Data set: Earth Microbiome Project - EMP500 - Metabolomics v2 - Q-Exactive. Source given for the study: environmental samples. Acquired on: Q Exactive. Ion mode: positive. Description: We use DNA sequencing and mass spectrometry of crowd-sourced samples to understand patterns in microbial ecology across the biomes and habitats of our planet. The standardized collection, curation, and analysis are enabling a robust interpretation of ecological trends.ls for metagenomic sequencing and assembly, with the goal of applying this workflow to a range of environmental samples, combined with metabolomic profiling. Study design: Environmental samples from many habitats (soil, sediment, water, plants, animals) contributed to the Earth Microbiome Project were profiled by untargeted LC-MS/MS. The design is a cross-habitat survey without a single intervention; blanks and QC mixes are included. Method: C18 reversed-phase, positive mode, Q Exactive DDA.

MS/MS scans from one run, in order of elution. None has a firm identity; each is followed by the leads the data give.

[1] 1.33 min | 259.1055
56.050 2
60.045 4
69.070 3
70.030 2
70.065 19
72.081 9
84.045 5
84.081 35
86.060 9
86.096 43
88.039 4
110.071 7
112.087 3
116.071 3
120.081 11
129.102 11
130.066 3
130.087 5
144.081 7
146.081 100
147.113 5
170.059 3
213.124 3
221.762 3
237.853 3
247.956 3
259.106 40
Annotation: By mass alone: 146.081 C6H12NO3+, 144.081 C10H10N+, 130.087 C6H12NO2+, 129.102 C6H13N2O+, 120.081 C8H10N+, 110.071 C5H8N3+, 86.096 C5H12N+, 86.060 C4H8NO+, 84.081 C5H10N+, 72.081 C4H10N+, 70.065 C4H8N+. Possible markers: 86.096 (leucine or isoleucine immonium), 84.081 (lysine or pipecolate immonium), 70.065 (proline immonium).

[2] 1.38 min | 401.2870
59.955 4
60.056 8
70.065 74 C4H8N+
72.081 9 C4H10N+
84.044 4 C4H6NO+
84.081 12 C5H10N+
86.096 44 C5H12N+
110.071 19 C5H8N3+
112.087 13 C5H10N3+
115.087 6 C5H11N2O+
116.070 9 C5H10NO2+
129.102 9 C6H13N2O+
130.097 4 C5H12N3O+
140.082 7 C6H10N3O+
156.114 5 C7H14N3O+
157.108 14 C6H13N4O+
175.119 26 C6H15N4O2+
183.149 13 C10H19N2O+
187.109 4 C8H15N2O3+
201.123 13 C9H17N2O3+
217.118 15 C9H17N2O4+
225.171 24 C11H21N4O+
271.177 8 C12H23N4O3+
288.203 14 C12H26N5O3+
297.742 4
347.926 3
384.262 7 C18H34N5O4+
401.287 100 C18H37N6O4+ (precursor)
Annotation: Tentatively Arg-Ile-Ile, CCC(C)C(NC(=O)C(NC(=O)C(N)CCCN=C(N)N)C(C)CC)C(=O)O or a related isomer (C18H36N6O4, [M+H]+).
Possible structures for C18H36N6O4 [M+H]+ (probability): Arg-Ile-Ile, CCC(C)C(NC(=O)C(NC(=O)C(N)CCCN=C(N)N)C(C)CC)C(=O)O, p=7%; Arg-Leu-Leu, CC(C)CC(NC(=O)C(CC(C)C)NC(=O)C(N)CCCN=C(N)N)C(=O)O, p=5%; Arg-Leu-Ile, CCC(C)C(NC(=O)C(CC(C)C)NC(=O)C(N)CCCN=C(N)N)C(=O)O, p=4%; something else, p=84%

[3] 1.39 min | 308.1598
70.066 28 C4H8N+
72.081 11 C4H10N+
74.060 4 C3H8NO+
84.044 11 C4H6NO+
84.081 79 C5H10N+
85.084 9
86.096 34 C5H12N+
90.055 5 C3H8NO2+
91.055 6 C7H7+
110.071 11 C5H8N3+
115.086 15 C5H11N2O+
116.070 4 C5H10NO2+
120.081 100 C8H10N+
129.102 22 C6H13N2O+
130.086 21 C6H12NO2+
131.090 10
136.075 4
137.078 5
161.092 11 C6H13N2O3+
166.087 7 C9H12NO2+
171.021 3
191.118 27 C11H15N2O+
203.126 4
219.112 10 C12H15N2O2+
228.033 3
249.130 4
291.171 5
308.157 43
Annotation: Ion formula probably C15H22N3O4+. Another ion of the same compound would help confirm this.

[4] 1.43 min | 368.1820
56.050 9 C3H6N+
58.066 5 C3H8N+
70.066 17 C4H8N+
72.081 10 C4H10N+
74.060 33 C3H8NO+
84.044 7 C4H6NO+
84.081 12 C5H10N+
86.060 5 C4H8NO+
86.097 19 C5H12N+
110.071 32 C5H8N3+
112.076 17 C6H10NO+
120.081 31 C8H10N+
129.102 11 C6H13N2O+
130.086 100 C6H12NO2+
136.076 7 C8H10NO+
141.066 6 C6H9N2O2+
156.077 51 C6H10N3O2+
157.097 24 C7H13N2O2+
159.077 5 C6H11N2O3+
166.086 26 C9H12NO2+
175.108 68 C7H15N2O3+
185.092 6 C8H13N2O3+
203.102 43 C8H15N2O4+
209.139 4
237.136 4
267.134 11 C13H19N2O4+
306.146 16 C15H20N3O4+
349.317 4
Annotation: Tentatively Thr-Thr-Phe, CC(O)C(N)C(=O)NC(C(=O)NC(Cc1ccccc1)C(=O)O)C(C)O or a related isomer (C17H25N3O6, [M+H]+).
Possible structures for C17H25N3O6 [M+H]+ (probability): Thr-Thr-Phe, CC(O)C(N)C(=O)NC(C(=O)NC(Cc1ccccc1)C(=O)O)C(C)O, p=67%; something else, p=33%

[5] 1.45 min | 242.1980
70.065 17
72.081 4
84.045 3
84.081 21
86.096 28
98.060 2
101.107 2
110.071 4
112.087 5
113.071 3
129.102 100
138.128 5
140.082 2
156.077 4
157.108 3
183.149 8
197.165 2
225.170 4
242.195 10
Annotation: Candidate ion formulas, none certain: C11H24N5O+ (96% of fragment height). Top candidate: [M+H]+ of C11H23N5O. If C11H24N5O+: fragment formulas: 225.170 C11H21N4O+, 183.149 C10H19N2O+, 138.128 C9H16N+, 129.102 C6H13N2O+, 112.087 C5H10N3+, 110.071 C5H8N3+, 86.096 C5H12N+, 84.081 C5H10N+, 70.065 C4H8N+.

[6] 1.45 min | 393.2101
70.065 42 C4H8N+
72.081 19 C4H10N+
84.044 7 C4H6NO+
84.081 98 C5H10N+
86.096 100 C5H12N+
101.107 12 C5H13N2+
110.072 13 C5H8N3+
120.081 93 C8H10N+
129.102 81 C6H13N2O+
133.061 17 C4H9N2O3+
136.076 17 C8H10NO+
152.083 7 C7H10N3O+
166.053 13 C11H6N2+•
176.226 7
180.102 13 C10H14NO2+
197.103 10 C8H13N4O2+
228.170 6 C11H22N3O2+
233.165 54 C14H21N2O+
247.144 13 C14H19N2O2+
261.161 10 C15H21N2O2+
393.212 84 C17H30N4NaO5+ (precursor)
Annotation: C17H30N4NaO5+; most likely C17H30N4O5 as [M+Na]+. No structure assigned. Likely class: Polypeptides. Another ion of the same compound would help confirm this.

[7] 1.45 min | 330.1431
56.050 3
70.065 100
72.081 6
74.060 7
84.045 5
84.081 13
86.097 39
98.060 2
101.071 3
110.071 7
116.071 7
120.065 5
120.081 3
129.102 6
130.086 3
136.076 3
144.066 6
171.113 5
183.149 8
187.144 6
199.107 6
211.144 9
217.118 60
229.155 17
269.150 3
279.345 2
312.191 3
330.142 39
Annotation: By mass alone: 171.113 C8H15N2O2+, 144.066 C6H10NO3+, 129.102 C6H13N2O+, 116.071 C5H10NO2+, 110.071 C5H8N3+, 86.097 C5H12N+, 84.081 C5H10N+, 84.045 C4H6NO+, 74.060 C3H8NO+, 72.081 C4H10N+, 70.065 C4H8N+. Possible markers: 86.097 (leucine or isoleucine immonium), 70.065 (proline immonium).

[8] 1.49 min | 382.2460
65.990 3
70.065 15 C4H8N+
72.081 4 C4H10N+
74.060 4
80.015 3
82.012 3
84.045 4 C4H6NO+
84.081 10 C5H10N+
86.096 39 C5H12N+
95.060 3
110.071 88 C5H8N3+
120.081 8 C8H10N+
129.103 11 C6H13N2O+
136.076 11 C8H10NO+
138.066 5 C6H8N3O+
143.931 3
156.077 100 C6H10N3O2+
178.134 10 C10H16N3+
199.181 7 C11H23N2O+
223.156 19 C11H19N4O+
251.151 18 C14H21NO3+•
269.162 6
382.246 20 C18H32N5O4+ (precursor)
Annotation: Tentatively CCC(C)C(NC(=O)C(Cc1cnc[nH]1)NC(=O)C(N)CC(C)C)C(=O)O or a related isomer (C18H31N5O4, [M+H]+). Likely class: Polypeptides.

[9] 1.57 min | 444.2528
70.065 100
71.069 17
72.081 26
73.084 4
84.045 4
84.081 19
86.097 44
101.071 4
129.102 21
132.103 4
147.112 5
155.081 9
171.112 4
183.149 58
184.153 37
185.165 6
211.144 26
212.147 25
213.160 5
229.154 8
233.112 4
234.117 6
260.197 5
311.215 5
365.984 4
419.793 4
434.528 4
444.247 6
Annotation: C20H35N4O7+; most likely C20H34N4O7 as [M+H]+. No structure assigned. What was isolated is the M+1 isotope of that ion.

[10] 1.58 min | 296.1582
56.050 2 C3H6N+
70.065 17 C4H8N+
72.081 7 C4H10N+
74.060 4 C3H8NO+
84.045 6 C4H6NO+
84.081 17 C5H10N+
86.096 19 C5H12N+
110.071 5 C5H8N3+
112.087 4 C5H10N3+
120.081 30 C8H10N+
121.084 27
129.102 11 C6H13N2O+
136.076 7 C8H10NO+
137.080 3
146.186 3
166.087 5 C9H12NO2+
182.012 5
296.158 100 C12H23N3NaO4+ (precursor)
Annotation: Ion formula probably C12H23N3NaO4+. Another ion of the same compound would help confirm this.

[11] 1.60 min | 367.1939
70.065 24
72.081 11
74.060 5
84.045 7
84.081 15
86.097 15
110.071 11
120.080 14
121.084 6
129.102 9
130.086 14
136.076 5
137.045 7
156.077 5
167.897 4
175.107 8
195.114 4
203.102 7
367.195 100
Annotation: Candidate ion formulas, none certain: C12H27N6O7+ (92% of fragment height). By mass alone: 136.076 C8H10NO+, 130.086 C6H12NO2+, 129.102 C6H13N2O+, 120.080 C8H10N+, 110.071 C5H8N3+, 86.097 C5H12N+, 84.081 C5H10N+, 84.045 C4H6NO+, 74.060 C3H8NO+, 72.081 C4H10N+, 70.065 C4H8N+. Possible markers: 136.076 (tyrosine immonium), 120.080 (phenylalanine immonium), 110.071 (histidine immonium).

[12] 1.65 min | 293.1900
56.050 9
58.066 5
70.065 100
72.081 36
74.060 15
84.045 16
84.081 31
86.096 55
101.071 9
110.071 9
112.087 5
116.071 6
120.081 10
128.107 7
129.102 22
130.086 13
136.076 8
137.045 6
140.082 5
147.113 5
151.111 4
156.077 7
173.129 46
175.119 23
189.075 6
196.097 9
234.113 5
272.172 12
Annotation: By mass alone: 173.129 C8H17N2O2+, 130.086 C6H12NO2+, 129.102 C6H13N2O+, 128.107 C7H14NO+, 116.071 C5H10NO2+, 101.071 C4H9N2O+, 86.096 C5H12N+, 84.081 C5H10N+, 84.045 C4H6NO+, 74.060 C3H8NO+, 72.081 C4H10N+, 70.065 C4H8N+, 58.066 C3H8N+, 56.050 C3H6N+. Possible markers: 86.096 (leucine or isoleucine immonium), 84.081 (lysine or pipecolate immonium), 84.045 (glutamate or glutamine fragment).

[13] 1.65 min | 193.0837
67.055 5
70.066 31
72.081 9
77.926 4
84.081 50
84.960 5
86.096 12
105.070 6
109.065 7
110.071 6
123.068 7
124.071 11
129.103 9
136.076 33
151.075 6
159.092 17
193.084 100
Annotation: By mass alone: 136.076 C8H10NO+, 110.071 C5H8N3+, 109.065 C7H9O+, 86.096 C5H12N+, 84.081 C5H10N+, 72.081 C4H10N+, 70.066 C4H8N+, 67.055 C5H7+. Possible markers: 136.076 (tyrosine immonium), 86.096 (leucine or isoleucine immonium), 84.081 (lysine or pipecolate immonium).

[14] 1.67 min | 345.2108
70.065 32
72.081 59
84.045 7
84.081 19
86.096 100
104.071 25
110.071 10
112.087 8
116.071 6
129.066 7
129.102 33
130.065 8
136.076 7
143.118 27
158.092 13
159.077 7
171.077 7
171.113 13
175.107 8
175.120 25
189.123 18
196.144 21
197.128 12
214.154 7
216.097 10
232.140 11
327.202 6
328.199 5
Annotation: By mass alone: 143.118 C7H15N2O+, 136.076 C8H10NO+, 130.065 C9H8N+, 129.102 C6H13N2O+, 129.066 C5H9N2O2+, 116.071 C5H10NO2+, 112.087 C5H10N3+, 110.071 C5H8N3+, 104.071 C4H10NO2+, 86.096 C5H12N+, 84.081 C5H10N+, 84.045 C4H6NO+, 72.081 C4H10N+, 70.065 C4H8N+. Possible markers: 86.096 (leucine or isoleucine immonium), 84.081 (lysine or pipecolate immonium), 70.065 (proline immonium).

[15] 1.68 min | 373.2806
70.065 32 C4H8N+
72.081 30 C4H10N+
84.044 5 C4H6NO+
84.081 76 C5H10N+
86.096 100 C5H12N+
101.107 8 C5H13N2+
110.071 6 C5H8N3+
115.087 4 C5H11N2O+
116.071 5 C5H10NO2+
129.102 94 C6H13N2O+
130.086 8 C6H12NO2+
143.118 13 C7H15N2O+
144.065 10 C6H10NO3+
147.113 22 C6H15N2O2+
147.123 5 C5H15N4O+
157.133 9 C8H17N2O+
161.092 11 C6H13N2O3+
171.113 4 C8H15N2O2+
185.128 13 C9H17N2O2+
189.123 8 C8H17N2O3+
197.165 10 C11H21N2O+
199.180 11 C11H23N2O+
203.138 8
229.155 11 C11H21N2O3+
242.187 11 C12H24N3O2+
245.187 4
260.198 8 C12H26N3O3+
373.284 26 C18H37N4O4+ (precursor)
Annotation: Tentatively Lys-Ile-Leu, CCC(C)C(NC(=O)C(N)CCCCN)C(=O)NC(CC(C)C)C(=O)O or a related isomer (C18H36N4O4, [M+H]+). Likely class: Polypeptides.

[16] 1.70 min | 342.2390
58.066 1 C3H8N+
60.081 2 C3H10N+
70.065 18 C4H8N+
72.081 2 C4H10N+
84.081 5 C5H10N+
86.096 4 C5H12N+
96.081 2 C6H10N+
104.942 1
110.071 4 C5H8N3+
112.112 3 C7H14N+
116.070 1 C5H10NO2+
118.086 1 C5H12NO2+
120.081 1 C8H10N+
124.076 8 C7H10NO+
129.102 2 C6H13N2O+
136.075 1 C8H10NO+
142.086 14 C7H12NO2+
152.070 1 C8H10NO2+
153.103 1 C8H13N2O+
156.077 2 C6H10N3O2+
168.089 6 C8H12N2O2+•
209.165 10 C12H21N2O+
229.154 9 C11H21N2O3+
237.160 5 C13H21N2O2+
255.170 4 C13H23N2O3+
283.165 11 C14H23N2O4+
324.144 1
342.239 100 C17H32N3O4+ (precursor)
Annotation: Ion formula probably C17H32N3O4+.

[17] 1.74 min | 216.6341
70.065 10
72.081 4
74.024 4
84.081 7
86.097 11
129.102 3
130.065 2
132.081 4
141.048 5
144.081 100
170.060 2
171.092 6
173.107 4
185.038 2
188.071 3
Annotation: Not annotated.

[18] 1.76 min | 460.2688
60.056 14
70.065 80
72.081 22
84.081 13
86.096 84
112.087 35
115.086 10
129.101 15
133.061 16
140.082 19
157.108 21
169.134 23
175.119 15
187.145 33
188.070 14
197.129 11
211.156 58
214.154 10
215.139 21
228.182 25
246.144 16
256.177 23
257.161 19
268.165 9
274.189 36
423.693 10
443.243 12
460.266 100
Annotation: Mass differences fit NH3 to 443.243. By mass alone: 169.134 C9H17N2O+, 157.108 C6H13N4O+, 140.082 C6H10N3O+, 115.086 C5H11N2O+, 112.087 C5H10N3+, 86.096 C5H12N+, 84.081 C5H10N+, 72.081 C4H10N+, 70.065 C4H8N+. Possible markers: 86.096 (leucine or isoleucine immonium), 84.081 (lysine or pipecolate immonium), 70.065 (proline immonium).

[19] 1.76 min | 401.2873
60.056 9
70.065 87 C4H8N+
71.049 5 C4H7O+
72.081 9 C4H10N+
84.045 5 C4H6NO+
84.081 13 C5H10N+
86.096 64 C5H12N+
110.071 17 C5H8N3+
112.087 14 C5H10N3+
115.087 5 C5H11N2O+
116.071 8 C5H10NO2+
120.081 7 C8H10N+
129.102 11 C6H13N2O+
136.076 7 C8H10NO+
140.081 7 C6H10N3O+
157.109 11 C6H13N4O+
158.093 5 C6H12N3O2+
171.113 5 C8H15N2O2+
175.119 22 C6H15N4O2+
183.149 18 C10H19N2O+
201.123 10 C9H17N2O3+
225.171 16 C11H21N4O+
229.154 21 C11H21N2O3+
270.191 4 C12H24N5O2+
271.177 11 C12H23N4O3+
288.203 20 C12H26N5O3+
384.260 5 C18H34N5O4+
401.287 100 C18H37N6O4+ (precursor)
Annotation: Tentatively Arg-Ile-Ile, CCC(C)C(NC(=O)C(NC(=O)C(N)CCCN=C(N)N)C(C)CC)C(=O)O or a related isomer (C18H36N6O4, [M+H]+).
Possible structures for C18H36N6O4 [M+H]+ (probability): Arg-Ile-Ile, CCC(C)C(NC(=O)C(NC(=O)C(N)CCCN=C(N)N)C(C)CC)C(=O)O, p=7%; Arg-Leu-Leu, CC(C)CC(NC(=O)C(CC(C)C)NC(=O)C(N)CCCN=C(N)N)C(=O)O, p=5%; Arg-Leu-Ile, CCC(C)C(NC(=O)C(CC(C)C)NC(=O)C(N)CCCN=C(N)N)C(=O)O, p=4%; something else, p=84%
